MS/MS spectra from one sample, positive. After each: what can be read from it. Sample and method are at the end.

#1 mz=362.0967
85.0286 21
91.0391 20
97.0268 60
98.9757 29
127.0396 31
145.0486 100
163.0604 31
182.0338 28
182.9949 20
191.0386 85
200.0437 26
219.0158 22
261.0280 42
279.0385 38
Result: Mass differences fit C6H10O5 to 200.0437, C6H12O6 to 182.0338. RT = 0.6 min

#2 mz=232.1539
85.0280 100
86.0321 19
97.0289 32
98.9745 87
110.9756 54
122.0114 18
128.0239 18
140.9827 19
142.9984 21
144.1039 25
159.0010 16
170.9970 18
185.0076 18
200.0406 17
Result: Tentative composition C11H22NO4+. A better scan would help confirm this. Some main peaks are unassigned, so the spectrum may be mixed. RT = 0.6 min

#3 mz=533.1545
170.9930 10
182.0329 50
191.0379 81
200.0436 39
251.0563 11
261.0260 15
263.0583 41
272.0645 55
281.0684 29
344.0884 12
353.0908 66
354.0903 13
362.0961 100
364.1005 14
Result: Mass differences fit C6H12O6 to 353.0908. RT = 0.7 min

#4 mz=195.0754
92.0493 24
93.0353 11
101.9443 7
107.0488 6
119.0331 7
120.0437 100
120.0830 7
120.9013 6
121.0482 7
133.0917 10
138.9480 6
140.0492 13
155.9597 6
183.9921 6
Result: Tentatively 4-Aminohippuric acid, Nc1ccc(C(=O)NCC(=O)O)cc1 or a related isomer (C9H10N2O3, [M+H]+). Estimated probability 0.56. RT = 0.8 min.
Peaks: 120.0437: C7H6NO+; 107.0488: C7H7O+; 93.0353: C6H5O+; 92.0493: C6H6N+
Possible structures for C9H10N2O3 [M+H]+ (probability): 4-Aminohippuric acid, Nc1ccc(C(=O)NCC(=O)O)cc1 0.45; not listed 0.55

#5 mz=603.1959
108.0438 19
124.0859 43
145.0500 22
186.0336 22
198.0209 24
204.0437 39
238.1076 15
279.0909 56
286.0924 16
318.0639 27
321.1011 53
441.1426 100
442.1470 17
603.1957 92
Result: Tentatively Cc1cc(C)nc(NS(=O)(=O)c2ccc(NC3OC(CO)C(OC4OC(CO)C(O)C(O)C4O)C(O)C3O)cc2)n1 or a related isomer (C24H34N4O12S, [M+H]+). Estimated probability 0.61. RT = 0.8 min.
Peaks: 603.1957: precursor; 279.0909: C12H15N4O2S+; 238.1076: C12H16NO4+; 198.0209: C8H8NO3S+; 124.0859: C6H10N3+; 108.0438: C6H6NO+
Possible structures for C24H34N4O12S [M+H]+ (probability): Cc1cc(C)nc(NS(=O)(=O)c2ccc(NC3OC(CO)C(OC4OC(CO)C(O)C(O)C4O)C(O)C3O)cc2)n1 0.61; not listed 0.39

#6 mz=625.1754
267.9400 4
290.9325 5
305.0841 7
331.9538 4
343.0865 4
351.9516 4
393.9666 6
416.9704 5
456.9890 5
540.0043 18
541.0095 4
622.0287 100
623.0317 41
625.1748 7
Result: The ion is C28H33O16+. Some main peaks are unassigned, so the spectrum may be mixed. RT = 1.0 min

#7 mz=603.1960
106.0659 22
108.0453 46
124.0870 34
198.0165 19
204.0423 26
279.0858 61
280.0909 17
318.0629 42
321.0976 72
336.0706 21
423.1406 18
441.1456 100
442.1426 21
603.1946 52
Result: Mass differences fit C6H10O5 to 441.1456, C12H20O10 to 279.0858. RT = 1.3 min

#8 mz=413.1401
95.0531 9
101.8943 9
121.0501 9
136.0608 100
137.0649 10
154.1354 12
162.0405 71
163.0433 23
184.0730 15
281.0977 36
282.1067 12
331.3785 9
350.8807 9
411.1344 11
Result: [M+H]+ of C15H20N6O8; best candidate, uncertain: N6-Threonylcarbamoyladenosine, CC(O)C(NC(=O)Nc1ncnc2c1ncn2C1OC(CO)C(O)C1O)C(=O)O. Estimated probability 0.64. RT = 2.1 min.
Possible structures for C15H20N6O8 [M+H]+ (probability): N6-Threonylcarbamoyladenosine, CC(O)C(NC(=O)Nc1ncnc2c1ncn2C1OC(CO)C(O)C1O)C(=O)O 0.64; CC(O)C(NC(=O)Nc1ncnc2c1ncn2C1(CO)OCC(O)C1O)C(=O)O 0.03; CC(O)C(NC(=O)Nc1ncnc2c1ncn2C1(O)COC(CO)C1O)C(=O)O 0.03; not listed 0.30

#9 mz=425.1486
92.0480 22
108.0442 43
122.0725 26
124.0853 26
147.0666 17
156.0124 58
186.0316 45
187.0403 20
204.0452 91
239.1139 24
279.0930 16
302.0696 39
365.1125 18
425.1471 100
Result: Tentative composition C18H25N4O6S+. A better scan would help confirm this. Estimated probability 0.70. RT = 2.6 min.
Peaks: 425.1471: precursor; 365.1125: C17H21N2O5S+; 302.0696: C12H16NO6S+; 239.1139: C10H15N4O3+; 156.0124: C6H6NO2S+; 124.0853: C6H10N3+; 108.0442: C6H6NO+; 92.0480: C6H6N+
Possible structures for C18H24N4O6S [M+H]+ (probability): Cc1cc(C)nc(NS(=O)(=O)c2ccc(NC3OC(C)C(O)C(O)C3O)cc2)n1 (in silico) 0.10; not listed 0.90

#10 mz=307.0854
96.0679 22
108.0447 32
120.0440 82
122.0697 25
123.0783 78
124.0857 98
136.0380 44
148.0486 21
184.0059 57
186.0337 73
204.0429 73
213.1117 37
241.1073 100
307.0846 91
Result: [M+H]+ of C13H14N4O3S, probably Cc1cc(C)nc(NS(=O)(=O)c2ccc(NC=O)cc2)n1. Class: Benzene and substituted derivatives. Estimated probability 0.70. RT = 2.6 min.
Peaks: 307.0846: precursor; 241.1073: C13H13N4O+; 213.1117: C12H13N4+; 204.0429: C6H10N3O3S+; 186.0337: C6H8N3O2S+ from *S(=O)(=O)Nc1nc(C)cc(C)n1; 184.0059: C7H6NO3S+ from *S(=O)(=O)c1ccc(NC=O)cc1; 148.0486: C7H6N3O+; 124.0857: C6H10N3+ from *Nc1nc(C)cc(C)n1; 122.0697: C6H8N3+ from *Nc1nc(C)cc(C)n1; 120.0440: C7H6NO+ from *c1ccc(NC=O)cc1; 108.0447: C6H6NO+
Possible structures for C13H14N4O3S [M+H]+ (probability): Cc1cc(C)nc(NS(=O)(=O)c2ccc(NC=O)cc2)n1 0.70; not listed 0.30

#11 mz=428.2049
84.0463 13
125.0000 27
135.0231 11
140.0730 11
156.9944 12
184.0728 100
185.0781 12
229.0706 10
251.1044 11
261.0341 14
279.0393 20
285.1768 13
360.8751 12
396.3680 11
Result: A weak lead: LPC 9:1;O2, C17H34NO9P, [M+H]+. A better scan would help confirm this. Estimated probability 0.66. RT = 2.9 min.
Peaks: 261.0341: C6H14O9P+; 251.1044: C10H20O5P+; 229.0706: C10H13O6+; 184.0728: C5H15NO4P+; 125.0000: C2H6O4P+

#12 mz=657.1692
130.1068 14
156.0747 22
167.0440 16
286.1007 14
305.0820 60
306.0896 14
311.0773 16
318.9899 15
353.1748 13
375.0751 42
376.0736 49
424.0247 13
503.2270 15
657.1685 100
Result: Tentatively COc1cc(NS(=O)(=O)c2ccc(NC3OC(CO)C(OC4OC(CO)C(O)C(O)C4O)C(O)C3O)cc2)nc(OC)n1 or a related isomer (C24H34N4O14S, [M+Na]+). This ion alone may not settle the call. Estimated probability 0.68. RT = 3.1 min.
Peaks: 657.1685: precursor; 156.0747: C4H11N3NaO2+

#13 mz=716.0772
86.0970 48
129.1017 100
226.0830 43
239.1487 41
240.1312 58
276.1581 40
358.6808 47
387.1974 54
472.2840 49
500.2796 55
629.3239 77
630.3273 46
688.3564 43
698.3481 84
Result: By mass alone: 86.0970 C5H12N+. Often a marker: 86.0970 (leucine or isoleucine immonium); isomers are possible. RT = 3.1 min

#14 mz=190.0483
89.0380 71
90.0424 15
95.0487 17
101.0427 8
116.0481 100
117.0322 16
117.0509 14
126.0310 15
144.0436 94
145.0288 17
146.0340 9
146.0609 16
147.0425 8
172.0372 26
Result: Ion C10H8NO3+, likely [M+H]+ of C10H7NO3; structure open. Estimated probability 0.79. RT = 3.2 min.
Peaks: 172.0372: C10H6NO2+; 147.0425: C9H7O2+; 146.0609: C9H8NO+; 145.0288: C9H5O2+; 144.0436: C9H6NO+; 117.0322: C8H5O+; 116.0481: C8H6N+; 89.0380: C7H5+

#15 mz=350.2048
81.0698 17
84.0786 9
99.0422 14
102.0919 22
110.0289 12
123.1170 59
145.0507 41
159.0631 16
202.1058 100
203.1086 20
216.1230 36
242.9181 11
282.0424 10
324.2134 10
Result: Tentatively Phe-Ala-Leu, CC(C)CC(NC(=O)C(C)NC(=O)C(N)Cc1ccccc1)C(=O)O or a related isomer (C18H27N3O4, [M+H]+). This spectrum alone may not be enough to confirm it. Estimated probability 0.52. RT = 3.2 min.
Peaks: 216.1230: C10H18NO4+; 202.1058: C9H16NO4+; 145.0507: C6H9O4+; 123.1170: C9H15+; 102.0919: C5H12NO+; 81.0698: C6H9+

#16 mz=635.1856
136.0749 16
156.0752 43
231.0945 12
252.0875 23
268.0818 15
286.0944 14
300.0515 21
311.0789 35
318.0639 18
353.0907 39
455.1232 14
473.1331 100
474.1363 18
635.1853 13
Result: Tentatively COc1cc(NS(=O)(=O)c2ccc(NC3OC(CO)C(OC4OC(CO)C(O)C(O)C4O)C(O)C3O)cc2)nc(OC)n1 or a related isomer (C24H34N4O14S, [M+H]+). A better scan would help confirm this. Estimated probability 0.63. RT = 3.2 min.
Peaks: 635.1853: precursor; 473.1331: C18H25N4O9S+; 455.1232: C18H23N4O8S+; 156.0752: C6H10N3O2+; 136.0749: C8H10NO+
Possible structures for C24H34N4O14S [M+H]+ (probability): COc1cc(NS(=O)(=O)c2ccc(NC3OC(CO)C(OC4OC(CO)C(O)C(O)C4O)C(O)C3O)cc2)nc(OC)n1 0.63; not listed 0.37

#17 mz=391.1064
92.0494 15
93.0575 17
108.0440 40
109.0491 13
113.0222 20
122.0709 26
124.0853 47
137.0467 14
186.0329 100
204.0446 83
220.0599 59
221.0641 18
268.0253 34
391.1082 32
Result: Ion C17H19N4O5S+, likely [M+H]+ of C17H18N4O5S; structure open. Class: Benzene and substituted derivatives. Estimated probability 0.89. RT = 3.3 min.
Peaks: 391.1082: precursor; 220.0599: C11H10NO4+; 137.0467: C5H5N4O+; 124.0853: C6H10N3+; 122.0709: C6H8N3+; 113.0222: C5H5O3+; 108.0440: C6H6NO+; 92.0494: C6H6N+

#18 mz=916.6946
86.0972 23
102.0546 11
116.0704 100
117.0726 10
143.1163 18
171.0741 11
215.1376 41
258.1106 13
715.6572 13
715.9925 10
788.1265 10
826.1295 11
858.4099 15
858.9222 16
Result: By mass alone: 116.0704 C5H10NO2+, 102.0546 C4H8NO2+, 86.0972 C5H12N+. Often a marker: 86.0972 (leucine or isoleucine immonium); isomers are possible. RT = 3.5 min

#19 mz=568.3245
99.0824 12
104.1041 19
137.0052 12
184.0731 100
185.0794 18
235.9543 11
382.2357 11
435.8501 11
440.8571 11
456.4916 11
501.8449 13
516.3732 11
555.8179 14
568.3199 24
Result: No annotation. RT = 4.2 min

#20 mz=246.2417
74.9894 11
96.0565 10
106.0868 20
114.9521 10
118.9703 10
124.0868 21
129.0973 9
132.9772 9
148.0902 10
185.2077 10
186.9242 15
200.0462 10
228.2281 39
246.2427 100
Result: Tentative composition C14H32NO2+. A better scan would help confirm this. RT = 4.6 min

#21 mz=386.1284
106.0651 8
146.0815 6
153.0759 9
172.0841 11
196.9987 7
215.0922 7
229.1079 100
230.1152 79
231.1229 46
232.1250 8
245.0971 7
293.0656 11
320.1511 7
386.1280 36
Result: Ion C18H20N5O3S+, likely [M+H]+ of C18H19N5O3S; structure open. Estimated probability 0.82. RT = 4.8 min.
Peaks: 386.1280: precursor; 320.1511: C18H18N5O+; 293.0656: C15H9N4O3+; 231.1229: C12H15N4O+; 229.1079: C12H13N4O+; 215.0922: C11H11N4O+; 153.0759: C6H9N4O+; 146.0815: C6H12NO3+; 106.0651: C7H8N+
Possible structures for C18H19N5O3S [M+H]+ (probability): COc1ccc(C)c(Nc2nccnc2NS(=O)(=O)c2cccc(N)c2)c1 0.15; not listed 0.85

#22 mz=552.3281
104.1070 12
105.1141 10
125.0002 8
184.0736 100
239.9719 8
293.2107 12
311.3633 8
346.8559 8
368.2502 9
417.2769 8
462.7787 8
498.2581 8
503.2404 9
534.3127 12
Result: Tentative composition C26H51NO9P+. Estimated probability 0.80. RT = 4.9 min.
Peaks: 534.3127: C26H49NO8P+; 417.2769: C22H42O5P+; 293.2107: C18H29O3+; 125.0002: C2H6O4P+; 104.1070: C5H14NO+

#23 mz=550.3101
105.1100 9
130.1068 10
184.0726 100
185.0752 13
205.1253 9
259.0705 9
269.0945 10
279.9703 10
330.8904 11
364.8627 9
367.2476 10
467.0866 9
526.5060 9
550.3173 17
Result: Ion C26H49NO9P+, likely [M+H]+ of C26H48NO9P; structure open. A better scan would help confirm this. Estimated probability 0.76. RT = 5.0 min.
Peaks: 550.3173: precursor; 367.2476: C21H35O5+; 259.0705: C11H16O5P+; 184.0726: C5H15NO4P+

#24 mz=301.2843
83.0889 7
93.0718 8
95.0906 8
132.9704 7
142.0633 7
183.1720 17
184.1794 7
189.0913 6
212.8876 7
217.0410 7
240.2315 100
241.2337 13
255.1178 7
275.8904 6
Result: Ion C17H37N2O2+, likely [M+H]+ of C17H36N2O2; structure open. Estimated probability 0.76. RT = 5.3 min.
Peaks: 240.2315: C15H30NO+
Possible structures (probability): lauramidopropyl dimethylamine oxide, CCCCCCCCCCCC(=O)NCCC[N+](C)(C)[O-] as [M+H]+ 0.30; 3-(dodecanoylamino)propyl-hydroxy-dimethylazanium, CCCCCCCCCCCC(=O)NCCC[N+](C)(C)O as [M]+ 0.10; N-[3-(1-hydroxyethylamino)propyl]dodecanamide, CCCCCCCCCCCC(=O)NCCCNC(C)O as [M+H]+ 0.06; N-[3-(2-hydroxyethylamino)propyl]dodecanamide, CCCCCCCCCCCC(=O)NCCCNCCO as [M+H]+ 0.04; not listed 0.50

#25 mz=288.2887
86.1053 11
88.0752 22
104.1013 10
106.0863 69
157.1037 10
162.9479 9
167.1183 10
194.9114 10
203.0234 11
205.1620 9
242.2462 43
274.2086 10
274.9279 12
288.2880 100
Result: Tentative composition C17H38NO2+. RT = 5.3 min

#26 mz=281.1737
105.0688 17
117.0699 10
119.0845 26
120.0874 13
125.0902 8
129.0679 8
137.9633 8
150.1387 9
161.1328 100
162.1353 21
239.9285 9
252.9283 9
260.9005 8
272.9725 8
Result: Ion C16H25O4+, likely [M+H]+ of C16H24O4; structure open. Estimated probability 0.84. RT = 5.4 min.
Peaks: 161.1328: C12H17+; 129.0679: C10H9+; 119.0845: C9H11+; 117.0699: C9H9+; 105.0688: C8H9+
Possible structures for C16H24O4 [M+H]+ (probability): CC1CCCC=CC2CC(O)CC2C(O)C=CC(=O)O1 0.11; CC(=O)OC1CC(O)C2=CCCC(C)C2(C)C1C(C)=O 0.05; 4-epi-8alpha-hydroxy-15-epi-brefeldin C, CC1CCCC=CC2C(O)CCC2C(O)C=CC(=O)O1 0.04; not listed 0.80

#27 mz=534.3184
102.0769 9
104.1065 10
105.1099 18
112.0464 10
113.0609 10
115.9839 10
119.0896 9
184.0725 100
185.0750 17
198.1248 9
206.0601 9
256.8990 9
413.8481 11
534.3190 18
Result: Tentative composition C26H49NO8P+. Estimated probability 0.77. RT = 5.4 min.
Peaks: 534.3190: precursor; 206.0601: C14H8NO+; 198.1248: C7H21NO3P+; 184.0725: C5H15NO4P+; 113.0609: C6H9O2+; 104.1065: C5H14NO+

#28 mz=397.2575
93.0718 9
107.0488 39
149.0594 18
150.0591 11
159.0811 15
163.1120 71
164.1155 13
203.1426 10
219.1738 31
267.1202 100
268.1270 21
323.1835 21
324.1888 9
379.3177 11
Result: [M+H]+ of C22H36O6; best candidate, uncertain: CC(C)(C)c1cc(CCC(=O)OCC(CO)(CO)CO)cc(C(C)(C)C)c1O. A better scan would help confirm this. Estimated probability 0.65. RT = 5.6 min.
Peaks: 323.1835: C18H27O5+; 267.1202: C14H19O5+; 219.1738: C15H23O+; 203.1426: C14H19O+; 163.1120: C11H15O+; 159.0811: C11H11O+; 149.0594: C9H9O2+; 107.0488: C7H7O+
Possible structures for C22H36O6 [M+H]+ (probability): CC(C)(C)c1cc(CCC(=O)OCC(CO)(CO)CO)cc(C(C)(C)C)c1O 0.65; CC(C)(C)c1cc(CCC(=O)C(O)C(CO)(CO)CO)cc(C(C)(C)C)c1O 0.03; not listed 0.32

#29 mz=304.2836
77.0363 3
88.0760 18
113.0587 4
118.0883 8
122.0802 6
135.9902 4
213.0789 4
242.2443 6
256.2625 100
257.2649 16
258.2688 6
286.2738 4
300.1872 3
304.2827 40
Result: Tentative composition C17H38NO3+. Estimated probability 0.54. RT = 5.6 min.
Peaks: 304.2827: precursor; 256.2625: C16H34NO+; 122.0802: C4H12NO3+; 113.0587: C6H9O2+; 88.0760: C4H10NO+

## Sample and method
Organism or sample type: Homo sapiens
Instrument: maXis
Material: breast milk
Method: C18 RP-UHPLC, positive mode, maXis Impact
Extract: 50% ethanol
Study: Breast Milk metabolomics - Solvent Screen - take 2
Keywords: human samples, breast milk
MassIVE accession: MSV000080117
